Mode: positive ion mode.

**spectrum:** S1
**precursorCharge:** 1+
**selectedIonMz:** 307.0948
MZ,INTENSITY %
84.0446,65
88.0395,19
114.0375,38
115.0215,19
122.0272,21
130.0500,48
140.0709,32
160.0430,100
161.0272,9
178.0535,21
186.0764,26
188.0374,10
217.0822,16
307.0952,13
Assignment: Small ions: 140.0709 C7H10NO2+, 130.0500 C5H8NO3+, 88.0395 C3H6NO2+, 84.0446 C4H6NO+. Eluted at 168 s.

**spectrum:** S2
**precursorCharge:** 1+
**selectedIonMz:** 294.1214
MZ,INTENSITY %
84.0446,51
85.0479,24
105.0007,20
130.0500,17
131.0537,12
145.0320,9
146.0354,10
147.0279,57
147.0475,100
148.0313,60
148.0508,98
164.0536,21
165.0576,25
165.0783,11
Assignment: Mass differences fit C5H7NO3 to 165.0783. Small ions: 130.0500 C5H8NO3+, 84.0446 C4H6NO+. Eluted at 180 s.

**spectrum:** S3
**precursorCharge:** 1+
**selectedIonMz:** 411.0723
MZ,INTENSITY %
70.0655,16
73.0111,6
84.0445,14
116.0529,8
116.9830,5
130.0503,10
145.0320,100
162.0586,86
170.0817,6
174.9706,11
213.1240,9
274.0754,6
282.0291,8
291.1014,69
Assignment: Small ions: 170.0817 C8H12NO3+, 130.0503 C5H8NO3+, 84.0445 C4H6NO+, 70.0655 C4H8N+. Eluted at 216 s.

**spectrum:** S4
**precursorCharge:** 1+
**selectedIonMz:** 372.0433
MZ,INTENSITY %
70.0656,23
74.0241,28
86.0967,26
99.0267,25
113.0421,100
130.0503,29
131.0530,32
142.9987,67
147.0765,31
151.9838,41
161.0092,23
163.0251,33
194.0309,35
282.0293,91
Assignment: Small ions: 147.0765 C5H11N2O3+, 130.0503 C5H8NO3+, 86.0967 C5H12N+, 74.0241 C2H4NO2+, 70.0656 C4H8N+. Ranked ion formulas (unconfirmed): C12H14N5O5S2+ (100% of fragment height). Eluted at 221 s.

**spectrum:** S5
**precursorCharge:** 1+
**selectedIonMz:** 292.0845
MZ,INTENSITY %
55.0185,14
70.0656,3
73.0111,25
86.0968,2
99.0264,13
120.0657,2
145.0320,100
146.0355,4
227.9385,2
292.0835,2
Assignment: Ranked ion formulas (unconfirmed): C11H18NO6S+ (88% of fragment height). Top candidate: [M+H]+ of C11H17NO6S. Assuming C11H18NO6S+: assigned ions: 145.0320 C6H9O2S+, 99.0264 C5H7S+, 73.0111 C3H5S+, 55.0185 C3H3O+. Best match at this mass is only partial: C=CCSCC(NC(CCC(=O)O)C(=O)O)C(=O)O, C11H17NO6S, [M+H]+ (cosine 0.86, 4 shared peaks). Eluted at 235 s.

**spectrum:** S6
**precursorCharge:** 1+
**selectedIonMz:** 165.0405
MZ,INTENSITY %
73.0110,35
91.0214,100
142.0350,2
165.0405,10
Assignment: Fragments: 91.0214 C3H7OS+, 73.0110 C3H5S+. Best ion formula, uncertain: C6H13OS2+. Estimated probability 0.77. Eluted at 253 s.
Possible structures for C6H12OS2 [M+H]+ (probability): 2-ethyl-1,3-dithiane 1-oxide, CCC1SCCCS1=O 0.07; 3,5-dimethyl-1,4-dithiane 1-oxide, CC1CS(=O)CC(C)S1 0.04; CCC1SCC(C)S1=O (in silico) 0.03; none of these 0.86

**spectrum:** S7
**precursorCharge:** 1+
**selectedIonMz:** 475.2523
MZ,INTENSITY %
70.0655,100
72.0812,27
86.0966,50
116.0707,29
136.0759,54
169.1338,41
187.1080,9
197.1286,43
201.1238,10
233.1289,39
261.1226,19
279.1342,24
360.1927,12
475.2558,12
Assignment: Small ions: 169.1338 C9H17N2O+, 136.0759 C8H10NO+, 116.0707 C5H10NO2+, 86.0966 C5H12N+, 70.0655 C4H8N+. Ranked ion formulas (unconfirmed): C19H35N6O8+ (93% of fragment height). Eluted at 270 s.

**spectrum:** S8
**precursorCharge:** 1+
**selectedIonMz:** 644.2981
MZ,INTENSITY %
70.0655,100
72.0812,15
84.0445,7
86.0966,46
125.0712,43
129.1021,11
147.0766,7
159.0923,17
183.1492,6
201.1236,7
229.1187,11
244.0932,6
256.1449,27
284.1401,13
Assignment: Small ions: 159.0923 C10H11N2+, 125.0712 C6H9N2O+, 86.0966 C5H12N+, 72.0812 C4H10N+, 70.0655 C4H8N+. Ranked ion formulas (unconfirmed): C36H42N3O8+ (100% of fragment height). Eluted at 313 s.

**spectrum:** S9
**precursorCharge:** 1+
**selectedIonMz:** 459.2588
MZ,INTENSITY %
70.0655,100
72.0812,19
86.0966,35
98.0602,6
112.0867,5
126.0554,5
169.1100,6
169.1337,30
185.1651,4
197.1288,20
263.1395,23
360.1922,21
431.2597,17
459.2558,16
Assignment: C24H35N4O5+; most likely C24H34N4O5 as [M+H]+. No structure assigned. A better scan would help confirm this. Estimated probability 0.76. Eluted at 317 s.
Possible structures for C24H34N4O5 [M+H]+ (probability): CC(C)C(N)C(=O)N1CCCC1C(=O)N1CCCC1C(=O)NC(Cc1ccccc1)C(=O)O (in silico) 0.16; none of these 0.84

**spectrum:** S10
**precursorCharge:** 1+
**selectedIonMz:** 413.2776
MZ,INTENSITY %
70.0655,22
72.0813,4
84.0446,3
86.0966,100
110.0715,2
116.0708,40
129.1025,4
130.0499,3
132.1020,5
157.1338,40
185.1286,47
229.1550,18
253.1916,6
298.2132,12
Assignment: Fragment formulas: 185.1286 C9H17N2O2+, 157.1338 C8H17N2O+, 116.0708 C5H10NO2+, 86.0966 C5H12N+. Tentatively CCC(C)C(N)C(=O)NC(CC(C)C)C(=O)NC(C)C(=O)N1CCCC1C(=O)O or a related isomer (C20H36N4O5, [M+H]+). Estimated probability 0.52. Eluted at 325 s.

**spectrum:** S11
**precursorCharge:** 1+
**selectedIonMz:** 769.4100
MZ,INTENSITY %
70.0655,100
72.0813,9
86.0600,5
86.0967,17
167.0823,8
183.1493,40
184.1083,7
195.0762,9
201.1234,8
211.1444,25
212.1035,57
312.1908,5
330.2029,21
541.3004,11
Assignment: Fragments: 212.1035 C9H14N3O3+, 211.1444 C11H19N2O2+, 183.1493 C10H19N2O+, 86.0967 C5H12N+, 72.0813 C4H10N+, 70.0655 C4H8N+. C34H57N8O12+; most likely C34H56N8O12 as [M+H]+. No structure assigned. Estimated probability 0.80. Eluted at 329 s.

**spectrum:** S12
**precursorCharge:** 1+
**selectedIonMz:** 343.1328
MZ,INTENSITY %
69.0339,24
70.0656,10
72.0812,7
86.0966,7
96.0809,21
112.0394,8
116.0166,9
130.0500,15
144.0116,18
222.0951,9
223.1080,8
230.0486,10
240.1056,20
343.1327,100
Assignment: Peaks explained: 240.1056 C12H18NO2S+, 230.0486 C9H12NO4S+, 144.0116 C5H6NO2S+, 130.0500 C5H8NO3+, 96.0809 C6H10N+, 69.0339 C4H5O+. Best ion formula, uncertain: C15H23N2O5S+. Likely class: Carboxylic acids and derivatives. Estimated probability 0.89. Eluted at 345 s.

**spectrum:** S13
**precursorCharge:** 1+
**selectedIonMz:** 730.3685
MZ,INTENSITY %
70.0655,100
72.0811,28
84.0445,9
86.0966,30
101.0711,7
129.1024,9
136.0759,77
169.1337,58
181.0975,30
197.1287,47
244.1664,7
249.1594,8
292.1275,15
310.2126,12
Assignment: Small ions: 169.1337 C9H17N2O+, 136.0759 C8H10NO+, 86.0966 C5H12N+, 72.0811 C4H10N+, 70.0655 C4H8N+. Eluted at 355 s.

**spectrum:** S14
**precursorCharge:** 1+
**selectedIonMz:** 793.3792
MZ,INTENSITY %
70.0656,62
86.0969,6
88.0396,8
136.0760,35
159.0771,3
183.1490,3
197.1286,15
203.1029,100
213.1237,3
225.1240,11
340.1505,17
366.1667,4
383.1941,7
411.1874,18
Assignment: Small ions: 136.0760 C8H10NO+, 88.0396 C3H6NO2+, 86.0969 C5H12N+, 70.0656 C4H8N+. Eluted at 361 s.

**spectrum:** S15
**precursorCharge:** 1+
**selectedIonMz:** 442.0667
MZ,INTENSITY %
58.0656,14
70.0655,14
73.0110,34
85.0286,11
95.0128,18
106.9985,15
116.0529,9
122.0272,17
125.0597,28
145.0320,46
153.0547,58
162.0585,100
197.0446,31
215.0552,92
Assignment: Small ions: 153.0547 C8H9O3+, 125.0597 C7H9O2+, 95.0128 C5H3O2+, 70.0655 C4H8N+, 58.0656 C3H8N+. Eluted at 373 s.

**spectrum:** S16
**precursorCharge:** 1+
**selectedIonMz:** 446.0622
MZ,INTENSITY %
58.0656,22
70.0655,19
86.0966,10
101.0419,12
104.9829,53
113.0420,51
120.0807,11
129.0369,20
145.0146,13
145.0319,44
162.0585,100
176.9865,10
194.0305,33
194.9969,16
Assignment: Small ions: 120.0807 C8H10N+, 86.0966 C5H12N+, 70.0655 C4H8N+, 58.0656 C3H8N+. Eluted at 383 s.

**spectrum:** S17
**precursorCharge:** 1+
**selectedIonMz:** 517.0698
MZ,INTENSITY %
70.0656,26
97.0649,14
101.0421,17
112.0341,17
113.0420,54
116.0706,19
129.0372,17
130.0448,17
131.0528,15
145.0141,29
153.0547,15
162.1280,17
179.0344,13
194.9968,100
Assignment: Small ions: 162.1280 C11H16N+, 153.0547 C8H9O3+, 116.0706 C5H10NO2+, 97.0649 C6H9O+, 70.0656 C4H8N+. Ranked ion formulas (unconfirmed): C18H21N4O10S2+ (100% of fragment height). Eluted at 386 s.

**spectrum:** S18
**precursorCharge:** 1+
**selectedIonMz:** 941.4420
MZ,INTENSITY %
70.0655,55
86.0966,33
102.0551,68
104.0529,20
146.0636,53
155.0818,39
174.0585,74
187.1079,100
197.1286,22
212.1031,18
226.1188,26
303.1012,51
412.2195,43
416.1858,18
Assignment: Fragments: 187.1079 C8H15N2O3+, 174.0585 C7H12NO2S+. Best ion formula, uncertain: C40H65N10O14S+. Estimated probability 0.54. Eluted at 389 s.

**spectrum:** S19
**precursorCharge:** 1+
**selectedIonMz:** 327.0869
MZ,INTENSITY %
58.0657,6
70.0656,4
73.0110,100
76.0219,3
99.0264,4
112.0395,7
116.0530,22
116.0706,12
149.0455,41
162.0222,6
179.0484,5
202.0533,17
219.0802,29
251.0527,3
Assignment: Fragments: 219.0802 C8H15N2O3S+, 149.0455 C6H13S2+, 116.0530 C5H10NS+, 73.0110 C3H5S+. C11H23N2O3S3+; most likely C11H22N2O3S3 as [M+H]+. No structure assigned. Estimated probability 0.75. Eluted at 407 s.
Possible structures for C11H22N2O3S3 [M+H]+ (probability): CCCSSC(CC)SCC(N)C(=O)NCC(=O)O (in silico) 0.16; none of these 0.84

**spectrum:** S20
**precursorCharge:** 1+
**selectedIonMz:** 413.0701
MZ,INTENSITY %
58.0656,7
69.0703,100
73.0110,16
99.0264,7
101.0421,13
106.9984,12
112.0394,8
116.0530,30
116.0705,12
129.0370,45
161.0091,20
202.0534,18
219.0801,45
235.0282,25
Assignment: Small ions: 116.0705 C5H10NO2+, 112.0394 C5H6NO2+, 69.0703 C5H9+, 58.0656 C3H8N+. Ranked ion formulas (unconfirmed): C13H21N2O9S2+ (100% of fragment height). Eluted at 438 s.

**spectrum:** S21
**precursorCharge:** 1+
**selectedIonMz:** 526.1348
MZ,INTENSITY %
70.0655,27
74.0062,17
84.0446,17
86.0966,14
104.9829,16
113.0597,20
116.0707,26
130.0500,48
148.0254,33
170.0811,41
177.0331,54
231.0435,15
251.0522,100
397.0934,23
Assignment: Mass differences fit C5H7NO3 to 397.0934. Small ions: 130.0500 C5H8NO3+, 116.0707 C5H10NO2+, 113.0597 C6H9O2+, 84.0446 C4H6NO+, 70.0655 C4H8N+. Eluted at 449 s.

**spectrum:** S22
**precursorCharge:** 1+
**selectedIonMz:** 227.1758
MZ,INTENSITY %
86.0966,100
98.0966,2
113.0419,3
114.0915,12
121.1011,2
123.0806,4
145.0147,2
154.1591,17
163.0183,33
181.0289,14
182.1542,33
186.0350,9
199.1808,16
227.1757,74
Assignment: Mass differences fit CO to 199.1808, CH3NO to 182.1542. Peaks explained: 199.1808 C11H23N2O+, 182.1542 C11H20NO+, 154.1591 C10H20N+, 114.0915 C6H12NO+, 86.0966 C5H12N+. Tentatively Cyclo(L-leucyl-leucyl), CC(C)CC1NC(=O)C(CC(C)C)NC1=O or a related isomer (C12H22N2O2, [M+H]+). Likely class: Carboxylic acids and derivatives. Estimated probability 0.55. Eluted at 450 s.
Possible structures for C12H22N2O2 [M+H]+ (probability): Cyclo(L-leucyl-leucyl), CC(C)CC1NC(=O)C(CC(C)C)NC1=O 0.55; Cyclo-(Leu-Ile), CCC(C)C1N=C(O)C(CC(C)C)N=C1O 0.08; cyclo(L-isoleucyl-isoleucyl), CCC(C)C1NC(=O)C(C(C)CC)NC1=O 0.04; none of these 0.33

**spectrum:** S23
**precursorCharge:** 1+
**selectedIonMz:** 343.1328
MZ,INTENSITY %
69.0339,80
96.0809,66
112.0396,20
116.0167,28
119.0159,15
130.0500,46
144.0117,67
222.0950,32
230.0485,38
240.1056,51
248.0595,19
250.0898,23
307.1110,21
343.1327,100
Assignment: Mass differences fit 2 H2O to 307.1110. Main product ions: 144.0117 C5H6NO2S+, 69.0339 C4H5O+. Best ion formula, uncertain: C15H23N2O5S+. Likely class: Carboxylic acids and derivatives. Estimated probability 0.89. Eluted at 451 s.

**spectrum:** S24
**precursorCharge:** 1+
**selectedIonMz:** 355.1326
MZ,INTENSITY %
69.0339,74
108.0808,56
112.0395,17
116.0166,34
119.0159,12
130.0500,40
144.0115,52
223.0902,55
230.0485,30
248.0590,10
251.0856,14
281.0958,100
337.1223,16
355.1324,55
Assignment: Mass differences fit H2O to 337.1223, C5H8O4 to 223.0902. Fragments: 281.0958 C13H17N2O3S+, 223.0902 C11H15N2OS+, 108.0808 C7H10N+, 69.0339 C4H5O+. C16H23N2O5S+; most likely C16H22N2O5S as [M+H]+. No structure assigned. Estimated probability 0.72. Eluted at 453 s.

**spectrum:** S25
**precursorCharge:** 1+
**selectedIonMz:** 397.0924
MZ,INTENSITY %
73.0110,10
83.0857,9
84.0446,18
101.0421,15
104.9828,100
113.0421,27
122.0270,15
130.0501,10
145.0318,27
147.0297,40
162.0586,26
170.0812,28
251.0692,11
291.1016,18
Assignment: Small ions: 170.0812 C8H12NO3+, 130.0501 C5H8NO3+, 84.0446 C4H6NO+, 83.0857 C6H11+. Eluted at 462 s.

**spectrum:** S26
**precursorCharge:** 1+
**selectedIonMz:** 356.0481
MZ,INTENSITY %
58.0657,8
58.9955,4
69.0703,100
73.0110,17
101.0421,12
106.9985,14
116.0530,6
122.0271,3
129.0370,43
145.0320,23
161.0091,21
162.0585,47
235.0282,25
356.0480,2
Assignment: Small ions: 69.0703 C5H9+, 58.0657 C3H8N+. Eluted at 471 s.

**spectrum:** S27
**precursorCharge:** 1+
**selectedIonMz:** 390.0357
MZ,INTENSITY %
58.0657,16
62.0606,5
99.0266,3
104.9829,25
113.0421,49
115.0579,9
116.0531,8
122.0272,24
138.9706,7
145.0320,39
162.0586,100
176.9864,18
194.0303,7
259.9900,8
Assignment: Small ions: 62.0606 C2H8NO+, 58.0657 C3H8N+. Eluted at 477 s.

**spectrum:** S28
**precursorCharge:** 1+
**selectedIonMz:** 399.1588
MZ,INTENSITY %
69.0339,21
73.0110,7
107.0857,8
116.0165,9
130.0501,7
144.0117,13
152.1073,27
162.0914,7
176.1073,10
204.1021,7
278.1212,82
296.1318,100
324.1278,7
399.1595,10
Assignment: C18H27N2O6S+; most likely C18H26N2O6S as [M+H]+. No structure assigned. Likely class: Carboxylic acids and derivatives. Estimated probability 0.77. Eluted at 485 s.

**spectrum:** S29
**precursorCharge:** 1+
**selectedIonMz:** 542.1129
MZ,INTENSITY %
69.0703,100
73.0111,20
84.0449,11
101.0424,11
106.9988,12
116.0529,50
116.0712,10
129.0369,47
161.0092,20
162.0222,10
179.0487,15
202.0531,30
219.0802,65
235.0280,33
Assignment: Small ions: 116.0712 C5H10NO2+, 84.0449 C4H6NO+, 69.0703 C5H9+. Ranked ion formulas (unconfirmed): C26H24NO10S+ (91% of fragment height). Eluted at 489 s.

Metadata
Organism: Bacteroides thetaiotaomicron
Acquired on: Q Exactive
Preparation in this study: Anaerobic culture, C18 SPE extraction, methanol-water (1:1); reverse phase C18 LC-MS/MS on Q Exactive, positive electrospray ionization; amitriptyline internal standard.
Run details: time: 0 h; treatment: Onions extract; extract: C18 SPE, methanol-water (1:1); method: C18 reverse phase, positive mode, Q Exactive; medium: PSB; strain: VPI-5482
Data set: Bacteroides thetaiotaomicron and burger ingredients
